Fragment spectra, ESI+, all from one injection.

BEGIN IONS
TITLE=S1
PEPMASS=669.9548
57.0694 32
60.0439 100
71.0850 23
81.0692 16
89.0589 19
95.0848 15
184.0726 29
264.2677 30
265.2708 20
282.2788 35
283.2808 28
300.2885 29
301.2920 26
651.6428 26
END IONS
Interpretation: Fragments with one fitting formula: 71.0850 C5H11+, 60.0439 C2H6NO+, 57.0694 C4H9+. RT = 14.3 min

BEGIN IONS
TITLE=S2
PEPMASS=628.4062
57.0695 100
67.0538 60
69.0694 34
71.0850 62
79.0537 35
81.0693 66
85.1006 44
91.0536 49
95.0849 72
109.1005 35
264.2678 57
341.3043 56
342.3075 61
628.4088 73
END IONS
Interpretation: Fragments with one fitting formula: 95.0849 C7H11+, 81.0693 C6H9+, 57.0695 C4H9+. RT = 14.3 min

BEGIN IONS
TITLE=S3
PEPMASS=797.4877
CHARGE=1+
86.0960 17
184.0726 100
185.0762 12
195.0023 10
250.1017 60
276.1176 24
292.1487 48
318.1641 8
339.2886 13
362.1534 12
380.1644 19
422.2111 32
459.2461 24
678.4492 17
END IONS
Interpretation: Fragments with one fitting formula: 86.0960 C5H12N+. RT = 14.3 min

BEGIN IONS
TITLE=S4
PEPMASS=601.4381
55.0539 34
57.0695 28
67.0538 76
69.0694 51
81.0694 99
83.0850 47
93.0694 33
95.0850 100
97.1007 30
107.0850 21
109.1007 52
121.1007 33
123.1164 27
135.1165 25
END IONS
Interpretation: Tentative formulas, best first: C44H57O+, score 0.69. The first would be C44H56O as [M+H]+. Fragments with one fitting formula: 95.0850 C7H11+, 81.0694 C6H9+, 67.0538 C5H7+. RT = 14.4 min

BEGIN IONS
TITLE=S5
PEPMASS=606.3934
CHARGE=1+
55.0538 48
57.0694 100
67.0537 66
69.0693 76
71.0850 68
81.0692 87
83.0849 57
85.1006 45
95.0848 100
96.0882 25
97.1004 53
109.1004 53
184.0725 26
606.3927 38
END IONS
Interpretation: Fragments with one fitting formula: 95.0848 C7H11+, 81.0692 C6H9+, 57.0694 C4H9+. RT = 14.4 min

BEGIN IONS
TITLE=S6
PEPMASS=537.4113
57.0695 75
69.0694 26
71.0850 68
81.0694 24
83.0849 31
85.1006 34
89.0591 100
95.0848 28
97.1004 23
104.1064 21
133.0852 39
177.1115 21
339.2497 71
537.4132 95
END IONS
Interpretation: Fragments with one fitting formula: 89.0591 C4H9O2+, 71.0850 C5H11+, 57.0695 C4H9+. RT = 14.4 min

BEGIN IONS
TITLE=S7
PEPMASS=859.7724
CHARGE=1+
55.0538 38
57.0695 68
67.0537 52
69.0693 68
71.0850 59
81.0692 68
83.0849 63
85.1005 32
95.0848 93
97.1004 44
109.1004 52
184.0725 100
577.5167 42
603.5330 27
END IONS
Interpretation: Fragments with one fitting formula: 95.0848 C7H11+, 69.0693 C5H9+, 57.0695 C4H9+. RT = 14.4 min

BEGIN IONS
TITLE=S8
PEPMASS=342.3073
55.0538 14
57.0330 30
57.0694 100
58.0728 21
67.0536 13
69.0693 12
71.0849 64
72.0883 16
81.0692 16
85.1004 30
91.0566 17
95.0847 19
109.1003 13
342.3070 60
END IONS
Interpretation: Probably MG 18:0, C21H42O4, as [M+H-H2O]+. The selected precursor is its M+1 isotope peak. Confidence 0.71. RT = 14.5 min

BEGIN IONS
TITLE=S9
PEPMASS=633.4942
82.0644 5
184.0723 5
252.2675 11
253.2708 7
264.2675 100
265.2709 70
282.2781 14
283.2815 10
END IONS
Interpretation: Tentatively the lipid PE-Cer 32:1;O2 (C34H69N2O6P, [M+H]+). Confidence 0.53. RT = 14.6 min

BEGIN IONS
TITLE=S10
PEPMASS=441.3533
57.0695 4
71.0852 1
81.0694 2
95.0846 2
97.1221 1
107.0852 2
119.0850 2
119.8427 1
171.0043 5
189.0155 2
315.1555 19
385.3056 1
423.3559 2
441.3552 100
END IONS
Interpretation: Fragments with one fitting formula: 95.0846 C7H11+, 81.0694 C6H9+, 57.0695 C4H9+. RT = 14.6 min

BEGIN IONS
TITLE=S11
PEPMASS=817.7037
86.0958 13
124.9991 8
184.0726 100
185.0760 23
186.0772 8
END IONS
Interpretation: Tentatively the lipid SM 42:1;O2 (C47H95N2O6P, [M+H]+). The selected precursor is its M+2 isotope peak. Confidence 0.55. RT = 14.7 min

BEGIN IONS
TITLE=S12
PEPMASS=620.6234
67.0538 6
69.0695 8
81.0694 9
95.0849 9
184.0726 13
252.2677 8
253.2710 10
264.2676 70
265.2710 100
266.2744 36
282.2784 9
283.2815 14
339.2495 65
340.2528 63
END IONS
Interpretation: Ion formula C41H80NO2+; adduct and structure open. The selected precursor is its M+2 isotope peak. RT = 14.7 min

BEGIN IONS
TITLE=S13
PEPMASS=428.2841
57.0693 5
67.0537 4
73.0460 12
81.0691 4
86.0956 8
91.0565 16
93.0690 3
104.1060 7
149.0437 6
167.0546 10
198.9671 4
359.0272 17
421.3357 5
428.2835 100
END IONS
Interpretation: Fragments with one fitting formula: 149.0437 C5H9O5+, 104.1060 C5H14NO+, 86.0956 C5H12N+. RT = 14.7 min

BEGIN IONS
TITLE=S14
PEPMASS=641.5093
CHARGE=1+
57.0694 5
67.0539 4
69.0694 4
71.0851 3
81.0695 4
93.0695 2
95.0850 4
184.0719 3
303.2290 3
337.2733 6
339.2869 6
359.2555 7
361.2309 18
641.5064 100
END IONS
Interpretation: Ion formula probably C39H70NaO5+. Another ion of the same compound would help confirm this. Confidence 0.83. RT = 14.7 min

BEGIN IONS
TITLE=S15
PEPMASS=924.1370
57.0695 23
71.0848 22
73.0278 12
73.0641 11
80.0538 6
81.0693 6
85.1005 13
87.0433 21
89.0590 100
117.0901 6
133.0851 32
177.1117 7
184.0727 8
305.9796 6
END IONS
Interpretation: Fragments with one fitting formula: 133.0851 C6H13O3+, 89.0590 C4H9O2+, 57.0695 C4H9+. RT = 14.8 min

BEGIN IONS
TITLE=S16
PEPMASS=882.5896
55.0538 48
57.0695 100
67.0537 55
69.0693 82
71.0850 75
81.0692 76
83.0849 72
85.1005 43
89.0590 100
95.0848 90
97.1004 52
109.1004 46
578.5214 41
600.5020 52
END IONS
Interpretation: Fragments with one fitting formula: 95.0848 C7H11+, 89.0590 C4H9O2+, 57.0695 C4H9+. RT = 14.8 min

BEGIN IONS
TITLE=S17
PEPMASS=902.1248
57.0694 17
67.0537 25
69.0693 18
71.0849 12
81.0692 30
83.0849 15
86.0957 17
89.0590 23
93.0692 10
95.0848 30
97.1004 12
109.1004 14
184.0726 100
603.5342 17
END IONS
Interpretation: Fragments with one fitting formula: 95.0848 C7H11+, 81.0692 C6H9+, 67.0537 C5H7+. RT = 14.8 min

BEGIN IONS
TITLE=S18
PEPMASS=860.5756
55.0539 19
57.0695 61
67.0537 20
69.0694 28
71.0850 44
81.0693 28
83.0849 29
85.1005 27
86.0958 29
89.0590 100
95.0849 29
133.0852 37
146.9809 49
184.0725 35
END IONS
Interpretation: Ion formula probably C47H84NNaO9P+. Another ion of the same compound would help confirm this. Confidence 0.57. RT = 14.8 min

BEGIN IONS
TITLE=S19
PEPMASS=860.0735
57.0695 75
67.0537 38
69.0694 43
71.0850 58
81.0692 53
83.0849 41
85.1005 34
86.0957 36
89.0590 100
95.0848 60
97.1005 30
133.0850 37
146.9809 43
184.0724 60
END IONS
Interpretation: Fragments with one fitting formula: 95.0848 C7H11+, 89.0590 C4H9O2+, 57.0695 C4H9+. RT = 14.8 min

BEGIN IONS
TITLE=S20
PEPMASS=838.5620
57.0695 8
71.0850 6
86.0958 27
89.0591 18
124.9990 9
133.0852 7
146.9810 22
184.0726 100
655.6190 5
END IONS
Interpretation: Fragments with one fitting formula: 89.0591 C4H9O2+, 86.0958 C5H12N+, 57.0695 C4H9+. RT = 14.9 min

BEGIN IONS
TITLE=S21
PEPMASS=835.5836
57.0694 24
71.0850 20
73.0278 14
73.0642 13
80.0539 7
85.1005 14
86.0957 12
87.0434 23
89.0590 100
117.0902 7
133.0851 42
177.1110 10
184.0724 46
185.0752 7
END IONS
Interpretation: Fragments with one fitting formula: 133.0851 C6H13O3+, 89.0590 C4H9O2+, 57.0694 C4H9+. RT = 14.9 min

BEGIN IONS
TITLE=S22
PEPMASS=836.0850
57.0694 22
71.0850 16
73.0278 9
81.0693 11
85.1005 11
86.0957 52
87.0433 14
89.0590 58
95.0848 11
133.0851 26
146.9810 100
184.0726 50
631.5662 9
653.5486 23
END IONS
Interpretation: Fragments with one fitting formula: 133.0851 C6H13O3+, 89.0590 C4H9O2+, 86.0957 C5H12N+. RT = 14.9 min

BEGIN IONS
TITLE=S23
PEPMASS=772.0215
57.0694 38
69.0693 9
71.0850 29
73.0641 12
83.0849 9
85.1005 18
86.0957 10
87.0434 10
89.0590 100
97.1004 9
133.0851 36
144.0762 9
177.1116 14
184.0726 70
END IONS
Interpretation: Fragments with one fitting formula: 133.0851 C6H13O3+, 89.0590 C4H9O2+, 57.0694 C4H9+. RT = 14.9 min

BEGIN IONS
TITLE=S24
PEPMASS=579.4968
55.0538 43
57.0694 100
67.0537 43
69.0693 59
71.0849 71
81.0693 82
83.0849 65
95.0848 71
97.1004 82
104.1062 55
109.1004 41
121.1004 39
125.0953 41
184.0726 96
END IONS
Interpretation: Tentative formulas, best first: C37H63N4O+, score 0.63. The first would be C37H62N4O as [M+H]+. Fragments with one fitting formula: 97.1004 C7H13+, 81.0693 C6H9+, 57.0694 C4H9+. RT = 15.0 min

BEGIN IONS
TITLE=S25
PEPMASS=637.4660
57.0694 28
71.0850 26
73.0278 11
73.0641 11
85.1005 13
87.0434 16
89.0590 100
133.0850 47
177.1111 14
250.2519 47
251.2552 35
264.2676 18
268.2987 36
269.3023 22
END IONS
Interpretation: Fragments with one fitting formula: 133.0850 C6H13O3+, 89.0590 C4H9O2+, 57.0694 C4H9+. RT = 15.0 min

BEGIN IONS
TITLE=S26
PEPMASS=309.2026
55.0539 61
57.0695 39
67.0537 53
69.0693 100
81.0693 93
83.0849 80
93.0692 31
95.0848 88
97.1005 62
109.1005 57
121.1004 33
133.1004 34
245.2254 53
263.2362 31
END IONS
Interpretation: Ion C16H30NaO4+, likely [M+Na]+ of C16H30O4; structure open. Confidence 0.73. RT = 15.1 min

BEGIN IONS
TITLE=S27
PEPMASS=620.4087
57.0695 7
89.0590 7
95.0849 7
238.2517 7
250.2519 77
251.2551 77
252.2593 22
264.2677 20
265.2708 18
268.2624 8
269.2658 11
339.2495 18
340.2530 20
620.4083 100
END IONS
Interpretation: Fragments with one fitting formula: 95.0849 C7H11+, 89.0590 C4H9O2+, 57.0695 C4H9+. RT = 15.1 min

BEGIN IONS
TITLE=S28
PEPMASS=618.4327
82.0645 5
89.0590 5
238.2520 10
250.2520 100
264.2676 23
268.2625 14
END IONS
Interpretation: Tentative formulas, best first: C36H60NO7+, score 0.20. RT = 15.1 min

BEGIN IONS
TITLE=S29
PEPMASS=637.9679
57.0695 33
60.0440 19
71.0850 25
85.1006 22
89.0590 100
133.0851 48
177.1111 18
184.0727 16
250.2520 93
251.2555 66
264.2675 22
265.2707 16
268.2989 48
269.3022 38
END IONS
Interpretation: Fragments with one fitting formula: 133.0851 C6H13O3+, 89.0590 C4H9O2+, 57.0695 C4H9+. RT = 15.1 min

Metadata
Organism or sample type: Homo sapiens
Acquired on: Orbitrap Fusion Lumos
Extract: cold ethanol protein precipitation
Method: C18 HSS T3, positive mode
Group: suite 1 material C
Material: plasma (NIST RM 8231 suite)
Project: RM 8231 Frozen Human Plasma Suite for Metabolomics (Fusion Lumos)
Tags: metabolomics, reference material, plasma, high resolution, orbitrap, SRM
